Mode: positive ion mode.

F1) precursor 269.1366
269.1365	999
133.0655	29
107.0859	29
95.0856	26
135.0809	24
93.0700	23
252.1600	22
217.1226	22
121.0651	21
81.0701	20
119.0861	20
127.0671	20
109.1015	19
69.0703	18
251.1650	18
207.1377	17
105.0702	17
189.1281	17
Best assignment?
Best ion formula, uncertain: C12H22NaO5+. The call may need more than this one scan. tR 3.1 min.

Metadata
Acquired on: maXis II
Study design: A demonstration dataset of food samples (meats, citrus, legumes, lettuces) plus NIST reference samples, analysed by LC-MS for foodomics. The runs cover different foods and no treatment design.
Sample metadata: run type: standard
Title: Foodomics - Workshop Dataset
